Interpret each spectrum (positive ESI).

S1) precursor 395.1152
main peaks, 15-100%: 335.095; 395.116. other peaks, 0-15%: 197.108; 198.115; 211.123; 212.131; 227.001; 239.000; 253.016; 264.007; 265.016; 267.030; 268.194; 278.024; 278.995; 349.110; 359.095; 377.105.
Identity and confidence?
Mass differences fit H2O to 377.105, 2 H2O to 359.095, CH2O2 to 349.110, C2H4O2 to 335.095. Tentative formulas, best first: C21H20N2O4P+ 0.47. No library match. Retention time: 428 s.

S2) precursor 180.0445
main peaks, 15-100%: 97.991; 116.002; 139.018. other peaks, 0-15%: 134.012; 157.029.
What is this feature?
Probably not a sample metabolite as such: calcium adduct ion, CaC6H10N3O+. Retention time: 532 s.

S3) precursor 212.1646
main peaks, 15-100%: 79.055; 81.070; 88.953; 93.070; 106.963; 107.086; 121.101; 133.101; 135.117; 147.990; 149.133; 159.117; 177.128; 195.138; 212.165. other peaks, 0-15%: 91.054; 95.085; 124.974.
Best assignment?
Composition C12H22NO2+; not identified further. Retention time: 412 s.
Peak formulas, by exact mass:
  212.165: C12H22NO2+ (precursor)
  195.138: C12H19O2+ loss of NH3
  177.128: C12H17O+ loss of H2O + NH3
  159.117: C12H15+ loss of 2 H2O + NH3
  149.133: C11H17+ loss of CH5NO2
  135.117: C10H15+ loss of C2H7NO2
  133.101: C10H13+ loss of C2H9NO2
  121.101: C9H13+ loss of C3H9NO2
  107.086: C8H11+
  95.085: C7H11+
  93.070: C7H9+
  91.054: C7H7+
  81.070: C6H9+
  79.055: C6H7+

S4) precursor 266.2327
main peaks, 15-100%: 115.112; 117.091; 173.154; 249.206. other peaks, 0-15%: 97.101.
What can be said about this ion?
Likely Tri(propylene glycol) butyl ether, CCCCOCC(C)OCC(C)OCC(C)O (C13H28O4, [M+NH4]+). Retention time: 485 s.
Peak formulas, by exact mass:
  249.206: C13H29O4+ loss of NH3
  173.154: C10H21O2+ loss of C3H11NO2
  117.091: C6H13O2+
  115.112: C7H15O+
  97.101: C7H13+
Possible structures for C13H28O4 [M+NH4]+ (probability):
  Tri(propylene glycol) butyl ether, CCCCOCC(C)OCC(C)OCC(C)O, p=0.71
  3-[3-(3-butoxypropoxy)propoxy]propan-1-ol, CCCCOCCCOCCCOCCCO, p=0.08
  something else, p=0.21

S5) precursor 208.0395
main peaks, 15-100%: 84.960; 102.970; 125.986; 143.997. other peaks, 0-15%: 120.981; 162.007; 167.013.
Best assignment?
Probably not a sample metabolite as such: calcium adduct ion, CaC7H10N3O2+. Retention time: 442 s.

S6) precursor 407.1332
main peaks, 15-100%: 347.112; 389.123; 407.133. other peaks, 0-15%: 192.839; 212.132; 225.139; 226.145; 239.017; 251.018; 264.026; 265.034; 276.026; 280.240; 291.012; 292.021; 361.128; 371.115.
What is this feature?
Mass differences fit H2O to 389.123, CH2O2 to 361.128, C2H4O2 to 347.112. Tentative formulas, best first: C19H18F3N4O3+ 0.53; C20H28BrN2O2+ 0.34. Top candidate: [M+H]+ of C19H17F3N4O3. Assuming C19H18F3N4O3+: fragments: 389.123 C19H16F3N4O2+, 361.128 C18H16F3N4O+, 347.112 C17H14F3N4O+, 265.034 C11H4F3N4O+, 239.017 C9H2F3N4O+, 225.139 C15H17N2+. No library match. Retention time: 451 s.

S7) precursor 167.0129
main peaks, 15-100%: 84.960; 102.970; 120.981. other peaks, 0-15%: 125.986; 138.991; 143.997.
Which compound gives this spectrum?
Likely inorganic or metal-containing ion. Retention time: 412 s.

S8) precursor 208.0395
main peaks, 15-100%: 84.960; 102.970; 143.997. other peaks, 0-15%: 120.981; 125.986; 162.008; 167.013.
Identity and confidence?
Probably not a sample metabolite as such: calcium adduct ion, CaC7H10N3O2+. Retention time: 500 s.

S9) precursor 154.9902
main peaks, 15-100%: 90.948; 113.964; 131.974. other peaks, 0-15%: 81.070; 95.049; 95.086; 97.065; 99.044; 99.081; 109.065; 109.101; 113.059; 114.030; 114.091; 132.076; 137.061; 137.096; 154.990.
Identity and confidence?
Probably not a sample metabolite as such: iron adduct ion, FeC4H7N2O+. Retention time: 442 s.

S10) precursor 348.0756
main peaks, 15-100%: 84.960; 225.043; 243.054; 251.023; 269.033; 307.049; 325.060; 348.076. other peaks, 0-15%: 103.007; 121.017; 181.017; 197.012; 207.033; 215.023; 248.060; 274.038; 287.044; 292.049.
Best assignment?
Likely metal adduct ion. Retention time: 537 s.

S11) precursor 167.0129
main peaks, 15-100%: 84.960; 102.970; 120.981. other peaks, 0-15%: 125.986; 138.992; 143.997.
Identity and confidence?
Likely inorganic or metal-containing ion. Retention time: 434 s.

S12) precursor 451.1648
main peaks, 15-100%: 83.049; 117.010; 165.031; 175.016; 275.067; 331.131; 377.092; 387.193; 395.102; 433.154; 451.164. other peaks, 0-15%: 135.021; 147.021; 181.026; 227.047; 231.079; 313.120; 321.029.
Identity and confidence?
Mass differences fit H2O to 433.154, C4H8 to 395.102. Tentative formulas, best first: C19H33O8P2+ 0.84; C24H29NaO5P+ 0.10. Top candidate: [M+H]+ of C19H32O8P2. Assuming C19H33O8P2+: assigned ions: 433.154 C19H31O7P2+, 395.102 C15H25O8P2+, 377.092 C15H23O7P2+, 321.029 C11H15O7P2+, 313.120 C15H22O5P+, 231.079 C10H16O4P+, 227.047 C10H12O4P+, 181.026 C5H10O5P+, 175.016 C6H8O4P+, 165.031 C5H10O4P+, 147.021 C5H8O3P+, 135.021 C4H8O3P+, 83.049 C5H7O+. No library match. Retention time: 502 s.

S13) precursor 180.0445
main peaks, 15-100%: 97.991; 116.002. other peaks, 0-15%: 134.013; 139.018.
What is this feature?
Probably not a sample metabolite as such: calcium adduct ion, CaC6H10N3O+. Retention time: 436 s.

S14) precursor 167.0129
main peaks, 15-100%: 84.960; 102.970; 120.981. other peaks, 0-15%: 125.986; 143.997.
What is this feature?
Likely inorganic or metal-containing ion. Retention time: 472 s.

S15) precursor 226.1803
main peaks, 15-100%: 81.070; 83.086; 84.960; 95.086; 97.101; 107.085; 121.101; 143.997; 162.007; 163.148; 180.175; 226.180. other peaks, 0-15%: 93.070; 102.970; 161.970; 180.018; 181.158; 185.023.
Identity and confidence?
Ion formula probably C13H24NO2+. Retention time: 443 s.
Peak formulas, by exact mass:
  226.180: C13H24NO2+ (precursor)
  181.158: C12H21O+ loss of CH3NO
  180.175: C12H22N+ loss of CH2O2
  163.148: C12H19+ loss of CH5NO2
  121.101: C9H13+
  107.085: C8H11+
  97.101: C7H13+
  95.086: C7H11+
  93.070: C7H9+
  83.086: C6H11+
  81.070: C6H9+

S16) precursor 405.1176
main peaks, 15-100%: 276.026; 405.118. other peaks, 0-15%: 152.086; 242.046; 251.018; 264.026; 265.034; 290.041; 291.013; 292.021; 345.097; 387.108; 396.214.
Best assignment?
Mass differences fit H2O to 387.108, C2H4O2 to 345.097. Tentative formulas, best first: C20H26BrN2O2+ 0.40; C19H18N4NaO5+ 0.09. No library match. Retention time: 424 s.

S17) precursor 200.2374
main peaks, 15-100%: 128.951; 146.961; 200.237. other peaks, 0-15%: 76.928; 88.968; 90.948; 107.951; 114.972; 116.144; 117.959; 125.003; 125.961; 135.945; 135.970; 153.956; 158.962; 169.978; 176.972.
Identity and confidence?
Ion formula probably C13H30N+. The call may need more than this one scan. Retention time: 473 s.

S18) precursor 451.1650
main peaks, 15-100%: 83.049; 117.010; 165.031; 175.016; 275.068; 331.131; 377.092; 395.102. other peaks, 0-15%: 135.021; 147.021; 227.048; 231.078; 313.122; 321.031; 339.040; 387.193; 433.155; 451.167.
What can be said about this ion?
Ion formula probably C19H33O8P2+. Retention time: 479 s.
Peak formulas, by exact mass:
  451.167: C19H33O8P2+ (precursor)
  433.155: C19H31O7P2+ loss of H2O
  395.102: C15H25O8P2+ loss of C4H8
  377.092: C15H23O7P2+ loss of C4H10O
  339.040: C11H17O8P2+
  231.078: C10H16O4P+
  227.048: C10H12O4P+
  175.016: C6H8O4P+
  165.031: C5H10O4P+
  147.021: C5H8O3P+
  135.021: C4H8O3P+
  83.049: C5H7O+

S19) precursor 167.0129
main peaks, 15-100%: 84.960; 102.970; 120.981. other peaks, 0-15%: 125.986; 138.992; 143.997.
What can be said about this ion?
Likely inorganic or metal-containing ion. Retention time: 514 s.

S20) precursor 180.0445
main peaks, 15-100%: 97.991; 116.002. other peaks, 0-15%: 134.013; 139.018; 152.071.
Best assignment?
Probably not a sample metabolite as such: calcium adduct ion, CaC6H10N3O+. Retention time: 489 s.

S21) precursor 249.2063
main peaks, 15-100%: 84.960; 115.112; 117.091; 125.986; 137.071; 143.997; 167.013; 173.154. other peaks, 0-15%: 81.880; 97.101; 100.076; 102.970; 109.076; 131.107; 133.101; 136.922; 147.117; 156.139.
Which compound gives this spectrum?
C13H29O4+; most likely C13H28O4 as [M+H]+. No structure assigned. A better scan would help confirm this. Retention time: 483 s.
Peak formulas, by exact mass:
  173.154: C10H21O2+ loss of C3H8O2
  147.117: C11H15+
  133.101: C10H13+
  131.107: C7H15O2+
  117.091: C6H13O2+
  115.112: C7H15O+
  97.101: C7H13+

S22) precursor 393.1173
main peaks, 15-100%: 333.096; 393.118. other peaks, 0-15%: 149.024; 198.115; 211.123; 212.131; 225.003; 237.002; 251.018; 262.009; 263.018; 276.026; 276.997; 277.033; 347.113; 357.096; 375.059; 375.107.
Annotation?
Ion formula probably C19H21O9+. Possibly formed in the source. Retention time: 428 s.
Peak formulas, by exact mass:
  393.118: C19H21O9+ (precursor)
  375.107: C19H19O8+ loss of H2O
  357.096: C19H17O7+ loss of 2 H2O
  347.113: C18H19O7+ loss of CH2O2
  333.096: C17H17O7+ loss of C2H4O2
  263.018: C12H7O7+
  251.018: C11H7O7+

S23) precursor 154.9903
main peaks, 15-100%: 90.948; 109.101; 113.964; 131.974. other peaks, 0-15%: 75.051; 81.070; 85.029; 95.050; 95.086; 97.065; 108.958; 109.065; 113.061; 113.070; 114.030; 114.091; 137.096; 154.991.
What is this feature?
Probably not a sample metabolite as such: iron adduct ion, FeC4H7N2O+. Retention time: 470 s.

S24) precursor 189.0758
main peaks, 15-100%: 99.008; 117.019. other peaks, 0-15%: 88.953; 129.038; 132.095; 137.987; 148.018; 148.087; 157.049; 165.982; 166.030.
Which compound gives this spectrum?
C8H13O5+; most likely C8H12O5 as [M+H]+. No structure assigned. Retention time: 410 s.
Peak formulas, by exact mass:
  117.019: C4H5O4+ loss of C4H8O
  99.008: C4H3O3+ loss of C4H10O2

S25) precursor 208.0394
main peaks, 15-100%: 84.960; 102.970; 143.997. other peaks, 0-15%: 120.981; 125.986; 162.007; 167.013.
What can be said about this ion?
Probably not a sample metabolite as such: calcium adduct ion, CaC7H10N3O2+. Retention time: 526 s.

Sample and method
Source given for the study: environmental samples
MS platform: Q Exactive
Material: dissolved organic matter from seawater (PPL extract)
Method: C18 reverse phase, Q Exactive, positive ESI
Extract: solid phase extraction (PPL), methanol
Study: Lab ETNP 2017 and 2018
Keywords: DOM, marine metabolomes
MassIVE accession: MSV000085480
